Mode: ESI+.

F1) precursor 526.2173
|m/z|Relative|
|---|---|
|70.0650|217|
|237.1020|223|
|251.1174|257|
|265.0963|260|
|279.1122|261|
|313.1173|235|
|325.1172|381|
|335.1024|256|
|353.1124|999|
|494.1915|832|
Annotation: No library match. Ranked ion formulas (unconfirmed): C27H32N3O8+ 0.33. Mass differences fit CH4O to 494.1915. Fragments with one fitting formula: 70.0650 C4H8N+. Often a marker: 70.0650 (proline immonium); isomers are possible. RT = 4.4 min

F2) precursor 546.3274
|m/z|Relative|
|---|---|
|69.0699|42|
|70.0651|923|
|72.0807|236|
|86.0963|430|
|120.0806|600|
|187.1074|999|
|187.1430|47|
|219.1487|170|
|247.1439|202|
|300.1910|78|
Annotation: Ion C28H44N5O6+, likely [M+H]+ of C28H43N5O6; structure open. Class: Polypeptides. RT = 4.4 min.
Peak formulas, by exact mass: m/z 300.1910 C14H26N3O4+; m/z 247.1439 C14H19N2O2+; m/z 219.1487 C13H19N2O+; m/z 187.1430 C9H19N2O2+; m/z 187.1074 C8H15N2O3+; m/z 120.0806 C8H10N+; m/z 86.0963 C5H12N+; m/z 72.0807 C4H10N+; m/z 70.0651 C4H8N+; m/z 69.0699 C5H9+

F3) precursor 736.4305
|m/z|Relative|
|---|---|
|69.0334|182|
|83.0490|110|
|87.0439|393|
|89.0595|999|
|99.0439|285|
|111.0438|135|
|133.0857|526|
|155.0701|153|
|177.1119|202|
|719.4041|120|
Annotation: Ion C32H66NO17+, likely [M+NH4]+ of C32H62O17; structure open. RT = 4.4 min.
Possible structures for C32H62O17 [M+NH4]+ (probability): OCCOCCOCCOCCOCCOCCOCCOC1COC2C(OCCOCCOCCOCCOCCOCCO)COC12 (in silico) (0.12); something else (0.88)
Peak formulas, by exact mass: m/z 719.4041 C32H63O17+ (NH3 lost); m/z 177.1119 C8H17O4+; m/z 155.0701 C8H11O3+; m/z 133.0857 C6H13O3+; m/z 111.0438 C6H7O2+; m/z 99.0439 C5H7O2+; m/z 89.0595 C4H9O2+; m/z 87.0439 C4H7O2+; m/z 83.0490 C5H7O+; m/z 69.0334 C4H5O+

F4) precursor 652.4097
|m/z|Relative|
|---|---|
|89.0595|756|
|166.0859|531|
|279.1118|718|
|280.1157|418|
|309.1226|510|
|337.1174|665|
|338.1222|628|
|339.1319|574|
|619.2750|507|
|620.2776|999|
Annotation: Best ion formula, uncertain: C28H62NO15+. A better scan would help confirm this. RT = 4.5 min

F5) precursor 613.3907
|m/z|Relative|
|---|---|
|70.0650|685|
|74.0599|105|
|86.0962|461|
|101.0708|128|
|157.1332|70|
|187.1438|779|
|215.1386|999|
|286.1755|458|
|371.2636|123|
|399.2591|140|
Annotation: [M+H]+ of C29H52N6O8; a weak lead is CCC(C)C(NC(=O)C(N)C(C)O)C(=O)NC(CC(C)C)C(=O)NC(C)C(=O)N1CCCC1C(=O)NC(C(=O)O)C(C)C or something close to it. RT = 4.6 min.
Peak formulas, by exact mass: m/z 399.2591 C19H35N4O5+; m/z 371.2636 C18H35N4O4+; m/z 286.1755 C13H24N3O4+; m/z 215.1386 C10H19N2O3+; m/z 187.1438 C9H19N2O2+; m/z 157.1332 C8H17N2O+; m/z 101.0708 C4H9N2O+; m/z 86.0962 C5H12N+; m/z 74.0599 C3H8NO+; m/z 70.0650 C4H8N+

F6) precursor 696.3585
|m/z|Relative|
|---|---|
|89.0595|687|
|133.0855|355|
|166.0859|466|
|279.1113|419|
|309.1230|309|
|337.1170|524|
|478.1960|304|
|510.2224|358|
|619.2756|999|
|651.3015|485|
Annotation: Best ion formula, uncertain: C34H51N5NaO9+. Another ion of the same compound would help confirm this. RT = 4.6 min.
Peak formulas, by exact mass: m/z 651.3015 C32H44N4NaO9+ (C2H7N lost); m/z 510.2224 C27H32N3O7+; m/z 337.1170 C19H17N2O4+; m/z 309.1230 C18H17N2O3+; m/z 166.0859 C9H12NO2+

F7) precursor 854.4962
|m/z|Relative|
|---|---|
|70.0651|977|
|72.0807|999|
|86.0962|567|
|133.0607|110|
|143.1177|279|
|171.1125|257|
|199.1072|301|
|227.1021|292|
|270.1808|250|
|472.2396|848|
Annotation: Ion C39H68N9O12+, likely [M+H]+ of C39H67N9O12; structure open. RT = 4.6 min.
Peak formulas, by exact mass: m/z 270.1808 C13H24N3O3+; m/z 227.1021 C10H15N2O4+; m/z 199.1072 C9H15N2O3+; m/z 171.1125 C8H15N2O2+; m/z 143.1177 C7H15N2O+; m/z 133.0607 C4H9N2O3+; m/z 86.0962 C5H12N+; m/z 72.0807 C4H10N+; m/z 70.0651 C4H8N+

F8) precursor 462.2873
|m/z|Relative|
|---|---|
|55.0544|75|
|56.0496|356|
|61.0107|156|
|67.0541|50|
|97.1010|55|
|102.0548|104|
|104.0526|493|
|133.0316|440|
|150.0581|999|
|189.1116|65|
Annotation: Best ion formula, uncertain: C23H44NO6S+. RT = 4.6 min.
Peak formulas, by exact mass: m/z 189.1116 C9H17O4+; m/z 150.0581 C5H12NO2S+; m/z 133.0316 C5H9O2S+; m/z 104.0526 C4H10NS+; m/z 102.0548 C4H8NO2+; m/z 97.1010 C7H13+; m/z 67.0541 C5H7+; m/z 61.0107 C2H5S+; m/z 56.0496 C3H6N+; m/z 55.0544 C4H7+

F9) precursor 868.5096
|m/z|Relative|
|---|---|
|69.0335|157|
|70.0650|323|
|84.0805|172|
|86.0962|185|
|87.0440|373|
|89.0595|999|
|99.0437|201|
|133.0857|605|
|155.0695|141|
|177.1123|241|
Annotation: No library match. No formula scored well. Fragments with one fitting formula: 133.0857 C6H13O3+, 99.0437 C5H7O2+, 89.0595 C4H9O2+, 87.0440 C4H7O2+, 86.0962 C5H12N+, 84.0805 C5H10N+, 70.0650 C4H8N+, 69.0335 C4H5O+. Often a marker: 133.0857 (polyethylene glycol unit), 89.0595 (polyethylene glycol unit), 86.0962 (leucine or isoleucine immonium); isomers are possible. RT = 4.6 min

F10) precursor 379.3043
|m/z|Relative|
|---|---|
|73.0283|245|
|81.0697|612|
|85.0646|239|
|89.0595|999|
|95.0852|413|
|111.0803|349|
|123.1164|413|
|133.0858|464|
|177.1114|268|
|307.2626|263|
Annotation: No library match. No formula scored well. Fragments with one fitting formula: 133.0858 C6H13O3+, 123.1164 C9H15+, 111.0803 C7H11O+, 95.0852 C7H11+, 89.0595 C4H9O2+, 85.0646 C5H9O+, 81.0697 C6H9+, 73.0283 C3H5O2+. Often a marker: 133.0858 (polyethylene glycol unit), 89.0595 (polyethylene glycol unit); isomers are possible. RT = 4.7 min

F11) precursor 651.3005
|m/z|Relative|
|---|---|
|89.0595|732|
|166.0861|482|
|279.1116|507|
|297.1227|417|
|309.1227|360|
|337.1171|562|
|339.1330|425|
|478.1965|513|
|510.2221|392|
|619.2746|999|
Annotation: Ion C34H43N4O9+, likely [M+H]+ of C34H42N4O9; structure open. RT = 4.7 min.
Possible structures for C34H42N4O9 [M+H]+ (probability): COC(=O)C1C(=O)c2c([nH]c(CC3NC(=O)C(C)=C3CCO)c2C)C1c1[nH]c(CC2NC(=O)C(CCO)=C2C)c(C)c1CCC(=O)O (in silico) (0.06); COC(=O)C1C(=O)c2c([nH]c(Cc3[nH]c(C=O)c(C)c3CCO)c2C)C1c1[nH]c(CC2NC(=O)C(CO)C2C)c(C)c1CCC(=O)O (in silico) (0.04); something else (0.90)
Peak formulas, by exact mass: m/z 619.2746 C33H39N4O8+ (CH4O lost); m/z 510.2221 C27H32N3O7+; m/z 478.1965 C26H28N3O6+; m/z 339.1330 C19H19N2O4+; m/z 337.1171 C19H17N2O4+; m/z 309.1227 C18H17N2O3+; m/z 297.1227 C17H17N2O3+; m/z 279.1116 C17H15N2O2+; m/z 166.0861 C9H12NO2+

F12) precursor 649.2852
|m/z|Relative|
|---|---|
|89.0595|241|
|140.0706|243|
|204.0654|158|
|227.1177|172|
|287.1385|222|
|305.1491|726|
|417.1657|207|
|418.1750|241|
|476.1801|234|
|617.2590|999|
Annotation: Best ion formula, uncertain: C34H41N4O9+. RT = 4.8 min.
Peak formulas, by exact mass: m/z 617.2590 C33H37N4O8+ (CH4O lost); m/z 476.1801 C26H26N3O6+; m/z 418.1750 C24H24N3O4+; m/z 417.1657 C21H25N2O7+; m/z 305.1491 C16H21N2O4+; m/z 287.1385 C16H19N2O3+; m/z 227.1177 C14H15N2O+; m/z 204.0654 C11H10NO3+; m/z 140.0706 C7H10NO2+

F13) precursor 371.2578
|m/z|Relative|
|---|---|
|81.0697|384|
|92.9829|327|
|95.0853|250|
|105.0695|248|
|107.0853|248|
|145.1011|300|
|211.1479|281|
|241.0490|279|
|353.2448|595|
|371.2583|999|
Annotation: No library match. No formula scored well. Fragments with one fitting formula: 145.1011 C11H13+, 107.0853 C8H11+, 105.0695 C8H9+, 95.0853 C7H11+, 81.0697 C6H9+. RT = 4.8 min

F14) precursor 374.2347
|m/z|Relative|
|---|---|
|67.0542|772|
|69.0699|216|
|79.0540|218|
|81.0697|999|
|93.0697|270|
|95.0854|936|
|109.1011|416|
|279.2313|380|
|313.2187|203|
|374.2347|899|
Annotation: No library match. Ranked ion formulas (unconfirmed): C19H36NO4S+ 0.88. Top candidate: [M+H]+ of C19H35NO4S. Under C19H36NO4S+: assigned ions: 313.2187 C18H33O2S+, 279.2313 C18H31O2+, 109.1011 C8H13+, 95.0854 C7H11+, 93.0697 C7H9+, 81.0697 C6H9+, 79.0540 C6H7+, 69.0699 C5H9+, 67.0542 C5H7+. RT = 4.9 min

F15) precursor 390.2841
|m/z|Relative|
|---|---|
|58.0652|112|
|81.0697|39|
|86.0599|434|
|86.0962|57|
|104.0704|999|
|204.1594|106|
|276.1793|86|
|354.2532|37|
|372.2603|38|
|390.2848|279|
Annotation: Best ion formula, uncertain: C20H40NO6+. A better scan would help confirm this. RT = 4.9 min.
Peak formulas, by exact mass: m/z 390.2848 C20H40NO6+ (precursor); m/z 276.1793 C13H26NO5+; m/z 204.1594 C10H22NO3+; m/z 104.0704 C4H10NO2+; m/z 86.0962 C5H12N+; m/z 86.0599 C4H8NO+; m/z 58.0652 C3H8N+

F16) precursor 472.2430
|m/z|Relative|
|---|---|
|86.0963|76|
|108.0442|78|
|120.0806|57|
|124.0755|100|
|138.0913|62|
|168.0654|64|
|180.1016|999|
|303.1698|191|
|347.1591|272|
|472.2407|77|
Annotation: Best ion formula, uncertain: C25H34N3O6+. Another ion of the same compound would help confirm this. RT = 4.9 min.
Peak formulas, by exact mass: m/z 472.2407 C25H34N3O6+ (precursor); m/z 347.1591 C18H23N2O5+; m/z 303.1698 C17H23N2O3+; m/z 180.1016 C10H14NO2+; m/z 168.0654 C8H10NO3+; m/z 138.0913 C8H12NO+; m/z 124.0755 C7H10NO+; m/z 120.0806 C8H10N+; m/z 108.0442 C6H6NO+; m/z 86.0963 C5H12N+

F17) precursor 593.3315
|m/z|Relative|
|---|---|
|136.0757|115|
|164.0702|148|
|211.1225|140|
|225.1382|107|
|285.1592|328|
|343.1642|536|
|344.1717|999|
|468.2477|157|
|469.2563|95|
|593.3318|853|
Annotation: Ion C33H45N4O6+, likely [M+H]+ of C33H44N4O6; structure open. RT = 4.9 min.
Possible structures for C33H44N4O6 [M+H]+ (probability): CCC1=C(C)C(CC2=NC(=Cc3[nH]c(CC4NC(=O)C(C)C4CC)c(C)c3CCC(=O)O)C(CCC(=O)O)=C2C)NC1=O (in silico) (0.17); something else (0.83)
Peak formulas, by exact mass: m/z 593.3318 C33H45N4O6+ (precursor); m/z 468.2477 C26H34N3O5+; m/z 344.1717 C19H24N2O4+•; m/z 343.1642 C19H23N2O4+; m/z 285.1592 C17H21N2O2+; m/z 225.1382 C15H17N2+; m/z 211.1225 C14H15N2+; m/z 164.0702 C9H10NO2+; m/z 136.0757 C8H10NO+

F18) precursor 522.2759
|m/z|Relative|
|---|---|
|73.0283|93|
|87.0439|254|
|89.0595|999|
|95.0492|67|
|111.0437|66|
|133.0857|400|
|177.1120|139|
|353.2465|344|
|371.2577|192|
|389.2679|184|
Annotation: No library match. No formula scored well. Fragments with one fitting formula: 133.0857 C6H13O3+, 111.0437 C6H7O2+, 95.0492 C6H7O+, 89.0595 C4H9O2+, 87.0439 C4H7O2+, 73.0283 C3H5O2+. Often a marker: 133.0857 (polyethylene glycol unit), 89.0595 (polyethylene glycol unit); isomers are possible. RT = 4.9 min

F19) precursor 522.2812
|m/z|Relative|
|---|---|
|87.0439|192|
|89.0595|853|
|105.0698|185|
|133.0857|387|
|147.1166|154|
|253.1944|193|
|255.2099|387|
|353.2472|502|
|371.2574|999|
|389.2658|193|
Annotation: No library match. Ranked ion formulas (unconfirmed): C24H45NO9P+ 0.39. Fragments with one fitting formula: 147.1166 C11H15+, 133.0857 C6H13O3+, 105.0698 C8H9+, 89.0595 C4H9O2+, 87.0439 C4H7O2+. Often a marker: 133.0857 (polyethylene glycol unit), 89.0595 (polyethylene glycol unit); isomers are possible. RT = 5.0 min

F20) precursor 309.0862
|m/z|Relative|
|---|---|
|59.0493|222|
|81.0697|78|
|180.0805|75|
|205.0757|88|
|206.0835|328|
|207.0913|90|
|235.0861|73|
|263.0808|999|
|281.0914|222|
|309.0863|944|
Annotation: Likely Flazin, O=C(O)c1cc2c([nH]c3ccccc32)c(-c2ccc(CO)o2)n1 (C17H12N2O4, [M+H]+). Class: Harmala alkaloids. RT = 5.0 min.
Possible structures for C17H12N2O4 [M+H]+ (probability): Flazin, O=C(O)c1cc2c([nH]c3ccccc32)c(-c2ccc(CO)o2)n1 (0.72); something else (0.28)
Peak formulas, by exact mass: m/z 309.0863 C17H13N2O4+ (precursor); m/z 281.0914 C16H13N2O3+ (CO lost); m/z 263.0808 C16H11N2O2+ (CH2O2 lost); m/z 235.0861 C15H11N2O+ (C2H2O3 lost); m/z 207.0913 C14H11N2+; m/z 206.0835 C14H10N2+•; m/z 205.0757 C14H9N2+; m/z 180.0805 C13H10N+

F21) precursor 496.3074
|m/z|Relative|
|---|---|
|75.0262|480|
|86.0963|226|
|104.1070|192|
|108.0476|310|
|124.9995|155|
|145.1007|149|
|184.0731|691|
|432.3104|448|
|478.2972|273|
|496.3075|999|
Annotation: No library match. Ranked ion formulas (unconfirmed): C27H46NO5S+ 0.87. Under C27H46NO5S+: peaks explained: 478.2972 C27H44NO4S+, 432.3104 C26H42NO4+, 145.1007 C11H13+, 108.0476 C3H10NOS+, 104.1070 C5H14NO+, 86.0963 C5H12N+, 75.0262 C3H7S+. Mass differences fit H2O to 478.2972. RT = 5.1 min

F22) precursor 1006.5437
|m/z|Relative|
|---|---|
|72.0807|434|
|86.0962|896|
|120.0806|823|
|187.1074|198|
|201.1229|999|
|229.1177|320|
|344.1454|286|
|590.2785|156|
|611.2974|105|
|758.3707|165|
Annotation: Ion C47H76N9O15+, likely [M+H]+ of C47H75N9O15; structure open. RT = 5.2 min.
Peak formulas, by exact mass: m/z 229.1177 C10H17N2O4+; m/z 201.1229 C9H17N2O3+; m/z 187.1074 C8H15N2O3+; m/z 120.0806 C8H10N+; m/z 86.0962 C5H12N+; m/z 72.0807 C4H10N+

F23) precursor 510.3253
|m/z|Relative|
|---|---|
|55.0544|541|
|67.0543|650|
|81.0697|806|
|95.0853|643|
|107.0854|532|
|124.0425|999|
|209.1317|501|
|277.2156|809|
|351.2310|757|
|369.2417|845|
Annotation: Ion C24H48NO10+, likely [M+NH4]+ of C24H44O10; structure open. A better scan would help confirm this. RT = 5.2 min.
Peak formulas, by exact mass: m/z 277.2156 C18H29O2+; m/z 209.1317 C16H17+; m/z 107.0854 C8H11+; m/z 95.0853 C7H11+; m/z 81.0697 C6H9+; m/z 67.0543 C5H7+; m/z 55.0544 C4H7+

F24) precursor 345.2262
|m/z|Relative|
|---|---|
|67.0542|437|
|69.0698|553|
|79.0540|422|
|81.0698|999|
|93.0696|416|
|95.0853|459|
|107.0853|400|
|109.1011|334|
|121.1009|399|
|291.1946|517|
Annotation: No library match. No formula scored well. Mass differences fit 3 H2O to 291.1946. Fragments with one fitting formula: 121.1009 C9H13+, 109.1011 C8H13+, 107.0853 C8H11+, 95.0853 C7H11+, 93.0696 C7H9+, 81.0698 C6H9+, 79.0540 C6H7+, 69.0698 C5H9+, 67.0542 C5H7+. RT = 5.2 min

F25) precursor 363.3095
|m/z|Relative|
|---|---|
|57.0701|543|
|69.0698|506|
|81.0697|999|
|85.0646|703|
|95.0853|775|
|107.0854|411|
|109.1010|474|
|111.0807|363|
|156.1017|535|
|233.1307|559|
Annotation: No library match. No formula scored well. Fragments with one fitting formula: 156.1017 C8H14NO2+, 111.0807 C7H11O+, 109.1010 C8H13+, 107.0854 C8H11+, 95.0853 C7H11+, 85.0646 C5H9O+, 81.0697 C6H9+, 69.0698 C5H9+, 57.0701 C4H9+. RT = 5.2 min

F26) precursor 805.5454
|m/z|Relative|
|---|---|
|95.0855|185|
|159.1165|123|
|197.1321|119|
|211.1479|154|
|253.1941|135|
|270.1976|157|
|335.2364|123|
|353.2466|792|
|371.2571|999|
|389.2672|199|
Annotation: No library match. No formula scored well. Fragments with one fitting formula: 159.1165 C12H15+, 95.0855 C7H11+. RT = 5.2 min

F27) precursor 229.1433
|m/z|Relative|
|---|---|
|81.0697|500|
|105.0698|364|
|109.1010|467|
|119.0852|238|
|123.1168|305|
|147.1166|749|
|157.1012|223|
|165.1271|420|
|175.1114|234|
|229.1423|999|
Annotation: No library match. No formula scored well. Mass differences fit 3 H2O to 175.1114, CH2O2 + H2O to 165.1271. Fragments with one fitting formula: 165.1271 C11H17O+, 123.1168 C9H15+, 109.1010 C8H13+, 81.0697 C6H9+. RT = 5.2 min

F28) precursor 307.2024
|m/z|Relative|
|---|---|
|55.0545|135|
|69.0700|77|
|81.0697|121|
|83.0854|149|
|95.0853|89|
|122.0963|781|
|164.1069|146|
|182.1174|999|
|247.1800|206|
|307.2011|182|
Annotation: Best ion formula, uncertain: C17H27N2O3+. RT = 5.2 min.
Peak formulas, by exact mass: m/z 307.2011 C17H27N2O3+ (precursor); m/z 247.1800 C15H23N2O+ (C2H4O2 lost); m/z 182.1174 C10H16NO2+; m/z 164.1069 C10H14NO+; m/z 122.0963 C8H12N+; m/z 95.0853 C7H11+; m/z 83.0854 C6H11+; m/z 81.0697 C6H9+; m/z 69.0700 C5H9+; m/z 55.0545 C4H7+

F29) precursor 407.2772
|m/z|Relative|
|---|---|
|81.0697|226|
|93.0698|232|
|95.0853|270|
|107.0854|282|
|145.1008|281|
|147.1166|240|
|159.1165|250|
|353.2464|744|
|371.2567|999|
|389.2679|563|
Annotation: Ion C24H39O5+, likely [M+H]+ of C24H38O5; structure open. RT = 5.3 min.
Possible structures for C24H38O5 [M+H]+ (probability): CC(CCC(=O)O)C1CCC2C3C(=O)C(O)C4CC(O)CCC4(C)C3CCC12C (0.05); 3alpha,12beta-Dihydroxy-11-oxo-5beta-cholan-24-oic Acid, CC(CCC(=O)O)C1CCC2C3CCC4CC(O)CCC4(C)C3C(=O)C(O)C12C (0.04); CC(CCC(=O)O)C1CCC2C3C(=O)CC4CC(O)CCC4(C)C3C(O)CC12C (0.03); CC12CCC(O)CC1C(=O)CC1C2CCC2(C)C(C(CO)CCC(=O)O)CCC12 (in silico) (0.03); something else (0.85)
Peak formulas, by exact mass: m/z 389.2679 C24H37O4+ (H2O lost); m/z 371.2567 C24H35O3+ (2 H2O lost); m/z 353.2464 C24H33O2+ (3 H2O lost); m/z 159.1165 C12H15+; m/z 147.1166 C11H15+; m/z 145.1008 C11H13+; m/z 107.0854 C8H11+; m/z 95.0853 C7H11+; m/z 93.0698 C7H9+; m/z 81.0697 C6H9+

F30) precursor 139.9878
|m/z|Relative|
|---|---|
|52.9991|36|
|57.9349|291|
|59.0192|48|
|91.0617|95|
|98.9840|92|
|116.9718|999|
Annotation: Likely inorganic or metal-containing ion. RT = 5.3 min

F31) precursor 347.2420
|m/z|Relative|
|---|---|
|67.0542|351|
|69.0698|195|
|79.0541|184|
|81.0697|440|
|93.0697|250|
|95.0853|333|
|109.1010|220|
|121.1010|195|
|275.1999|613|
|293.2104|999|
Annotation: Ion C18H35O6+, likely [M+H]+ of C18H34O6; structure open. Class: Fatty Acyls. RT = 5.3 min.
Possible structures for C18H34O6 [M+H]+ (probability): Phloionic acid, O=C(O)CCCCCCCC(O)C(O)CCCCCCCC(=O)O (0.30); something else (0.70)
Peak formulas, by exact mass: m/z 293.2104 C18H29O3+ (3 H2O lost); m/z 275.1999 C18H27O2+ (H8O4 lost); m/z 121.1010 C9H13+; m/z 109.1010 C8H13+; m/z 95.0853 C7H11+; m/z 93.0697 C7H9+; m/z 81.0697 C6H9+; m/z 79.0541 C6H7+; m/z 69.0698 C5H9+; m/z 67.0542 C5H7+

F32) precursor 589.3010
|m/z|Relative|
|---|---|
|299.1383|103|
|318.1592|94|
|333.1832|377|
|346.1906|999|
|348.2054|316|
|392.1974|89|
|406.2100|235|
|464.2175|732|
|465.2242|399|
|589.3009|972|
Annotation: Ion C33H41N4O6+, likely [M+H]+ of C33H40N4O6; structure open. Class: Tetrapyrroles and derivatives. RT = 5.3 min.
Possible structures for C33H40N4O6 [M+H]+ (probability): CC=C1C(=CC2=NC(=Cc3[nH]c(CC4NC(=O)C(CC)=C4C)c(C)c3CCC(=O)O)C(CCC(=O)O)=C2C)NC(=O)C1C (in silico) (0.10); something else (0.90)
Peak formulas, by exact mass: m/z 589.3009 C33H41N4O6+ (precursor); m/z 465.2242 C26H31N3O5+•; m/z 464.2175 C26H30N3O5+; m/z 406.2100 C21H30N2O6+•; m/z 348.2054 C22H26N3O+; m/z 346.1906 C22H24N3O+; m/z 318.1592 C20H20N3O+; m/z 299.1383 C17H19N2O3+

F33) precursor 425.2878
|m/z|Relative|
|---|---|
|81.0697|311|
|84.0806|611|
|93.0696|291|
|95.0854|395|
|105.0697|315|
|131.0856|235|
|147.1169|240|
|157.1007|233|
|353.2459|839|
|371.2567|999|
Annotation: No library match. No formula scored well. Mass differences fit 3 H2O to 371.2567. Fragments with one fitting formula: 157.1007 C12H13+, 147.1169 C11H15+, 131.0856 C10H11+, 105.0697 C8H9+, 95.0854 C7H11+, 93.0696 C7H9+, 84.0806 C5H10N+, 81.0697 C6H9+. Often a marker: 84.0806 (lysine or pipecolate immonium); isomers are possible. RT = 5.3 min

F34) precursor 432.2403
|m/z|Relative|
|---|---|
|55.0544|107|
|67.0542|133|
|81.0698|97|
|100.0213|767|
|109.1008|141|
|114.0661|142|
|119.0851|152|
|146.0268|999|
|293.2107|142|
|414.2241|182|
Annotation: Best ion formula, uncertain: C21H38NO6S+. A better scan would help confirm this. RT = 5.4 min.
Peak formulas, by exact mass: m/z 293.2107 C18H29O3+; m/z 146.0268 C5H8NO2S+; m/z 119.0851 C9H11+; m/z 109.1008 C8H13+; m/z 100.0213 C4H6NS+; m/z 81.0698 C6H9+; m/z 67.0542 C5H7+; m/z 55.0544 C4H7+

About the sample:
Sample origin: Mus musculus
Acquired on: Q Exactive
Preparation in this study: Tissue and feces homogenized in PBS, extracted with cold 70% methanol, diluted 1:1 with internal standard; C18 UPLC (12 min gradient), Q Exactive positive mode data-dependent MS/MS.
Material: feces
Extract: 70% methanol
Genotype: Baat knockout
Study: BAAT knockout mouse metabolome
